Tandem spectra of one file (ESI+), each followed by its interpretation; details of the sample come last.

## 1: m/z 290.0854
72.081[37]
74.060[31]
86.097[193]
100.076[44] (C5H10NO+)
120.066[23]
132.102[27]
142.018[57]
143.118[119]
157.134[23]
159.028[125] (C5H4N4NaO+)
160.028[163]
173.129[130]
174.039[999] (C5H5N5NaO+)
175.002[33]
178.039[50]
191.023[29]
201.123[29]
214.075[131]
232.086[33]
244.085[112]
262.096[137]
290.087[117] (precursor)
Annotation?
Ion formula probably C10H13N5NaO4+. Estimated probability 0.66. It comes off at 27 s.
Candidates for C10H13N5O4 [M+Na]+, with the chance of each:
  2'-Deoxyguanosine, N=c1nc(O)c2ncn(C3CC(O)C(CO)O3)c2[nH]1, p=0.22
  none of these, p=0.78

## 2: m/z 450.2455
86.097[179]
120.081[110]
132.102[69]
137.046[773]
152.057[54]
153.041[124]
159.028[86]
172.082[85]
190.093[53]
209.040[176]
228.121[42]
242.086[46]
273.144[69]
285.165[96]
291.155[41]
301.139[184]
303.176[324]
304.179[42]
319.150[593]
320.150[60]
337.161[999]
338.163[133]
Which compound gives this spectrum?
Small ions: 137.046 C5H5N4O+, 132.102 C6H14NO2+, 120.081 C8H10N+, 86.097 C5H12N+. It comes off at 24 s.

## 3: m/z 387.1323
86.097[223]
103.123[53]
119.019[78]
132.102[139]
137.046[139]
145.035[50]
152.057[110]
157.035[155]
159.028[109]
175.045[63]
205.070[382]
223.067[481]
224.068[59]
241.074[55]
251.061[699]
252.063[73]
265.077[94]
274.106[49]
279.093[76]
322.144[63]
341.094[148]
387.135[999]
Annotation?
Small ions: 137.046 C5H5N4O+, 132.102 C6H14NO2+, 103.123 C5H15N2+, 86.097 C5H12N+. It comes off at 21 s.

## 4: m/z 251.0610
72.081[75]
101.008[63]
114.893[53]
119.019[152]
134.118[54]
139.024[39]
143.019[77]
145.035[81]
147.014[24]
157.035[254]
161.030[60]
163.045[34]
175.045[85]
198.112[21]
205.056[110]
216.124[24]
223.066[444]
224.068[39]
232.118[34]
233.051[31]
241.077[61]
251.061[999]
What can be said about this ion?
Neutral losses: CO to 223.066, CH2O2 to 205.056, C5H8O4 to 119.019. It comes off at 17 s.

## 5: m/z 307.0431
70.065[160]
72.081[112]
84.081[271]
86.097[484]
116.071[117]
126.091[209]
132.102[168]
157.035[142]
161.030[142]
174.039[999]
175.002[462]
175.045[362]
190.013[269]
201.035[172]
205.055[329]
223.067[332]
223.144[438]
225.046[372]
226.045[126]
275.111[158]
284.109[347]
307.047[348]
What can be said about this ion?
Neutral losses: C5H8O4 to 175.002. Small ions: 116.071 C5H10NO2+, 86.097 C5H12N+, 84.081 C5H10N+, 72.081 C4H10N+, 70.065 C4H8N+. It comes off at 19 s.

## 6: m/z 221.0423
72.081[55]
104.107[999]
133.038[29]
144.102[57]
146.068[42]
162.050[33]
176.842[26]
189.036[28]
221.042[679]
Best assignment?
Small ions: 72.081 C4H10N+. It comes off at 16 s.

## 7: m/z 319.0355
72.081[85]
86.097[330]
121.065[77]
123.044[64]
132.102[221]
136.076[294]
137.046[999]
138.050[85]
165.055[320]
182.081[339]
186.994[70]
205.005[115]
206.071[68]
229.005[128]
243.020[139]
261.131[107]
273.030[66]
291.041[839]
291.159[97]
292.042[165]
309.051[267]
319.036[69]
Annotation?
Neutral losses: CO to 291.041. Small ions: 137.046 C5H5N4O+, 123.044 C7H7O2+, 121.065 C8H9O+, 86.097 C5H12N+, 72.081 C4H10N+. Tentative formulas, best first: C11H13Cl2N4O3+ 0.14. It comes off at 21 s.

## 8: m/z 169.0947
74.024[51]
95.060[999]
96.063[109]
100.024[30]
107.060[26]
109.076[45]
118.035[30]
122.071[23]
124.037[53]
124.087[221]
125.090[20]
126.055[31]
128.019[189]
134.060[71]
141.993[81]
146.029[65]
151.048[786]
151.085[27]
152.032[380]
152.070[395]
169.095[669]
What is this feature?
Small ions: 124.087 C6H10N3+, 95.060 C5H7N2+, 74.024 C2H4NO2+. It comes off at 15 s.

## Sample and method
Sample origin: Homo sapiens
MS platform: Q Exactive
Study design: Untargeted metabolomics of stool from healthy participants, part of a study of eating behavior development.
Method: C18 RP-UHPLC, Q Exactive, positive mode
Clinical group: healthy
Extract: ethanol-water (9:1)
Material: stool
Title: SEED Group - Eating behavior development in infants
